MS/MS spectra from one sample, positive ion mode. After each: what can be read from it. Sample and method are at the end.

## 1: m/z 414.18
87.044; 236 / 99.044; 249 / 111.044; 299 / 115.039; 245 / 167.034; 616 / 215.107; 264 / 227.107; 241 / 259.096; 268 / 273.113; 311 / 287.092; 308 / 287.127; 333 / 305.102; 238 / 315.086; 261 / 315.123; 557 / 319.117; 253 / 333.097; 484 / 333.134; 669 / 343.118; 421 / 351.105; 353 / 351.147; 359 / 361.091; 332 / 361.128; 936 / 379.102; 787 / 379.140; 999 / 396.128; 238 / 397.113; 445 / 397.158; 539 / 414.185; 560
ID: Likely metal adduct ion. (p = 0.75). Observed at 3.5 min.

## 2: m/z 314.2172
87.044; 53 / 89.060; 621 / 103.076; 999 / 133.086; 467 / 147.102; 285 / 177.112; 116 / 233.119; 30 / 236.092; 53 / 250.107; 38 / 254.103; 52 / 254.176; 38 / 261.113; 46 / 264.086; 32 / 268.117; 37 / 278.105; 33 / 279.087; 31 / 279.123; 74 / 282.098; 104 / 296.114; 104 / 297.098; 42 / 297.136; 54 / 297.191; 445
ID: By mass alone: 103.076 C5H11O2+, 89.060 C4H9O2+, 87.044 C4H7O2+. Observed at 3.7 min.

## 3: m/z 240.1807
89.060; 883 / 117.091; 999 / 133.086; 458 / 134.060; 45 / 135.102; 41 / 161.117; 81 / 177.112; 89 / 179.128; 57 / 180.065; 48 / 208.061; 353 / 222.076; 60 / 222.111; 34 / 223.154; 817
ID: Not annotated. Observed at 3.5 min.

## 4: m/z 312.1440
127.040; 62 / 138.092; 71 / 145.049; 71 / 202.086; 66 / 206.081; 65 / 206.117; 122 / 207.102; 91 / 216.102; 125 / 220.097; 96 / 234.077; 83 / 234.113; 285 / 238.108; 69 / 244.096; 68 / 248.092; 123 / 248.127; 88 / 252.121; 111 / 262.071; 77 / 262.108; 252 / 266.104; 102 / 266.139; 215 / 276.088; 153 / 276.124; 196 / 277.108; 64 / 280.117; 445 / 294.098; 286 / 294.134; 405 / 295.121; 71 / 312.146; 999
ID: By mass alone: 138.092 C8H12NO+, 127.040 C6H7O3+. Observed at 3.6 min.

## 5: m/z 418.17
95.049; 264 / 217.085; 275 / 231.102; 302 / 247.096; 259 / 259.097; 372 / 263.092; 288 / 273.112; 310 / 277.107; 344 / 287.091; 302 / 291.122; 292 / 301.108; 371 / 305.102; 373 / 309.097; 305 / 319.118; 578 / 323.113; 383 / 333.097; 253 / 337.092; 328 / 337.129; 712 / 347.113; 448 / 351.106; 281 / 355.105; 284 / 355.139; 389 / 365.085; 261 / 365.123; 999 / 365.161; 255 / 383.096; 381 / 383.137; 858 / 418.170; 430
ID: By mass alone: 95.049 C6H7O+. Observed at 3.6 min.

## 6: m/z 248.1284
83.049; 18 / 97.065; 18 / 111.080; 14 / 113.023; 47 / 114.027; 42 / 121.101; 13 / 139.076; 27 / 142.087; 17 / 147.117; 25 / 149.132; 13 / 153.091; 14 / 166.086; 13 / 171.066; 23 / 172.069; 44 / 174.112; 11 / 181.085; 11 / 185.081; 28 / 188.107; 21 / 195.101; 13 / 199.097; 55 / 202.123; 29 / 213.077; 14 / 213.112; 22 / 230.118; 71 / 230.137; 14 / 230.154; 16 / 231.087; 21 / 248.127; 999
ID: By mass alone: 153.091 C9H13O2+, 149.132 C11H17+, 147.117 C11H15+, 142.087 C7H12NO2+, 139.076 C8H11O2+, 121.101 C9H13+, 113.023 C5H5O3+, 111.080 C7H11O+, 97.065 C6H9O+, 83.049 C5H7O+. Observed at 3.6 min.

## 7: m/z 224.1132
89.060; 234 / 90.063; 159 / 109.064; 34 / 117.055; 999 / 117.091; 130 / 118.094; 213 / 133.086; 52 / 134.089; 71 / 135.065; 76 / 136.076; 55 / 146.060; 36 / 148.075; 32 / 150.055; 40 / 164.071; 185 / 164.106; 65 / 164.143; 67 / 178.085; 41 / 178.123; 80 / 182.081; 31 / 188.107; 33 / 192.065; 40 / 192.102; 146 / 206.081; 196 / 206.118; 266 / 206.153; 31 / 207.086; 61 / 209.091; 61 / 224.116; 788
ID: By mass alone: 135.065 C5H11O4+, 133.086 C6H13O3+, 117.091 C6H13O2+, 117.055 C5H9O3+, 89.060 C4H9O2+. Observed at 3.5 min.

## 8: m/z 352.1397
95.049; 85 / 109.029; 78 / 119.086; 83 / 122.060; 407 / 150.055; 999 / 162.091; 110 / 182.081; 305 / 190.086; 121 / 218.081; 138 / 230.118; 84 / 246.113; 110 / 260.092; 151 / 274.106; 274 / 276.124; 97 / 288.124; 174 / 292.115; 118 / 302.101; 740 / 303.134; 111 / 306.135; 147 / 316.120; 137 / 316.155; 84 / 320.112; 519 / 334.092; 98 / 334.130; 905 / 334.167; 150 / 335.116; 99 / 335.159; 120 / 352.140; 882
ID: By mass alone: 122.060 C7H8NO+, 119.086 C9H11+, 109.029 C6H5O2+, 95.049 C6H7O+. Observed at 3.6 min.

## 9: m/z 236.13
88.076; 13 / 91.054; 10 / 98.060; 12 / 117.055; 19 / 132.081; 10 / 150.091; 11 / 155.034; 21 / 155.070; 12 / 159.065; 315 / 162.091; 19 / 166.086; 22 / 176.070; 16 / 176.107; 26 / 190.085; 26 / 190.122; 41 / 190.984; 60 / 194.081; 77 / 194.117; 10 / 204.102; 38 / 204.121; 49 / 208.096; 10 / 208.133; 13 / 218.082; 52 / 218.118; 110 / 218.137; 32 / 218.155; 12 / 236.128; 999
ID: By mass alone: 117.055 C5H9O3+. Observed at 3.6 min.

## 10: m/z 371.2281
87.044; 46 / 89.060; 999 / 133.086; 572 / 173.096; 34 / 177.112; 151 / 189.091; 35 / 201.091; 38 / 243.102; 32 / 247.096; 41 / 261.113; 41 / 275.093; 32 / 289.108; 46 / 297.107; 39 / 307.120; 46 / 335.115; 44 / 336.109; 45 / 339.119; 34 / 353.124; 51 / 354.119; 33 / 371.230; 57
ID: By mass alone: 133.086 C6H13O3+, 89.060 C4H9O2+. Observed at 3.6 min.

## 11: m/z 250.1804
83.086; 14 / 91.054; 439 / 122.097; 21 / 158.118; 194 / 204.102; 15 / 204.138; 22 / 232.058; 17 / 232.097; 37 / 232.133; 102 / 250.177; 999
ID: By mass alone: 158.118 C8H16NO2+, 91.054 C7H7+. Observed at 3.6 min.

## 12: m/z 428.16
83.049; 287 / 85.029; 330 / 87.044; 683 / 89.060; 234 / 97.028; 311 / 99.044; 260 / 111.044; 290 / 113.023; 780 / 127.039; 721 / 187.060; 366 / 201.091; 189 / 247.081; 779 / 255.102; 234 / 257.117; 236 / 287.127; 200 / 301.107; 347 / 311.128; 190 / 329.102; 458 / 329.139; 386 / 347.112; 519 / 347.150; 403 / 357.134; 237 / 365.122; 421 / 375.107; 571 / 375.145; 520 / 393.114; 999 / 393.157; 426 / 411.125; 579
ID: Likely metal adduct ion. This scan alone may not settle the call. (p = 0.73). Observed at 3.5 min.

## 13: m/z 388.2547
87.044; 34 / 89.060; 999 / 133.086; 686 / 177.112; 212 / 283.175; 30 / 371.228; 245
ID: By mass alone: 133.086 C6H13O3+, 89.060 C4H9O2+. Observed at 3.6 min.

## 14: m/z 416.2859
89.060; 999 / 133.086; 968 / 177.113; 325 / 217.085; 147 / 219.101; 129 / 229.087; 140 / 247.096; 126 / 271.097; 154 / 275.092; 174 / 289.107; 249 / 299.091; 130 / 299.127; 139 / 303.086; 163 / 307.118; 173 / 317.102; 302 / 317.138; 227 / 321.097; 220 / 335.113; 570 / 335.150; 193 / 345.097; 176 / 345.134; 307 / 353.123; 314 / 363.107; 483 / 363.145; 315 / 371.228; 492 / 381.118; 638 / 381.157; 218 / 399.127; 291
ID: By mass alone: 133.086 C6H13O3+, 89.060 C4H9O2+. Observed at 3.6 min.

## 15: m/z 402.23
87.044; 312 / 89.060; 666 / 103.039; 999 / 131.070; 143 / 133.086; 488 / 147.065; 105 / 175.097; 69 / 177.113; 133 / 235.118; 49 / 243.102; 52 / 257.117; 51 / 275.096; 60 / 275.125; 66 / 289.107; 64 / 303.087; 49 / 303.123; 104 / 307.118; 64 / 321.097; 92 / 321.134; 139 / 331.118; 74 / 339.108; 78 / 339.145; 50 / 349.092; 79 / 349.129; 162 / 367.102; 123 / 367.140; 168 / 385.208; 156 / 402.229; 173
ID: By mass alone: 147.065 C6H11O4+, 133.086 C6H13O3+, 131.070 C6H11O3+, 103.039 C4H7O3+, 89.060 C4H9O2+, 87.044 C4H7O2+. Observed at 3.7 min.

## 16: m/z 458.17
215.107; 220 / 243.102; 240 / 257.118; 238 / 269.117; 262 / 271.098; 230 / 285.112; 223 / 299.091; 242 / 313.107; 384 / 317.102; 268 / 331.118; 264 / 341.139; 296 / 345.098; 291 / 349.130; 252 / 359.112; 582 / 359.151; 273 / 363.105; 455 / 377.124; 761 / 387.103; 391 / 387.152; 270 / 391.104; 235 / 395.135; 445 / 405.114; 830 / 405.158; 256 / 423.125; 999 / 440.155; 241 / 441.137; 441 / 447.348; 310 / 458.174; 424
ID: Unknown. Observed at 3.6 min.

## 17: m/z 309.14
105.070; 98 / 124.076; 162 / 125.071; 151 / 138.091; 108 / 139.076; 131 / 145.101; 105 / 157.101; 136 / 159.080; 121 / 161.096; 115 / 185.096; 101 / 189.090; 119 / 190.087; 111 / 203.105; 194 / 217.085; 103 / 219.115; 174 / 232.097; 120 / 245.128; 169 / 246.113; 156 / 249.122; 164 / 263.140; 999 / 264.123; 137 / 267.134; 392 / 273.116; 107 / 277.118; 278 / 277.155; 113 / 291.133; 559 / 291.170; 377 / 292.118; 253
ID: By mass alone: 157.101 C12H13+, 145.101 C11H13+, 138.091 C8H12NO+, 125.071 C6H9N2O+, 124.076 C7H10NO+, 105.070 C8H9+. Observed at 3.6 min.

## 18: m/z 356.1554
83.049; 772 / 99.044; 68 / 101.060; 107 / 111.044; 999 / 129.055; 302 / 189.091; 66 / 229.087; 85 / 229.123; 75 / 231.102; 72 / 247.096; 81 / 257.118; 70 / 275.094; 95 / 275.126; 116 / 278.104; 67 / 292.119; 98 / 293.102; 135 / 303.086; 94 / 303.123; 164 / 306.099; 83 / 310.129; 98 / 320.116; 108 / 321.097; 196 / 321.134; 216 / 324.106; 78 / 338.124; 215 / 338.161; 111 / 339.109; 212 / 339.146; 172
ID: By mass alone: 129.055 C6H9O3+, 111.044 C6H7O2+, 101.060 C5H9O2+, 99.044 C5H7O2+, 83.049 C5H7O+. Observed at 3.6 min.

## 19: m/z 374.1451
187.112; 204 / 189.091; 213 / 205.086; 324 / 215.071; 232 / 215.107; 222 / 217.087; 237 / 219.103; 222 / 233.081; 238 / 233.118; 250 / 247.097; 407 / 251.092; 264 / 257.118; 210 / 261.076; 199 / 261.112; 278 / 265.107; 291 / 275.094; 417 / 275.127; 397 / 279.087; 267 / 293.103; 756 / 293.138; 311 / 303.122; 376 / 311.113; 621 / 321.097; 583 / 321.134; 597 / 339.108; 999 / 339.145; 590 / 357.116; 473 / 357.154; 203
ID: No confident match or formula. Observed at 3.6 min.

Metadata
Source given for the study: environmental samples
Acquired on: Q Exactive
Preparation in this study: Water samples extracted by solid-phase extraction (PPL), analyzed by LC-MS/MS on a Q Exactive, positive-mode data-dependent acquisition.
Sample metadata: material: reef seawater dissolved organic matter (PPL extract); setting: coral reef, Moorea; extract: solid-phase extraction (PPL)
Study: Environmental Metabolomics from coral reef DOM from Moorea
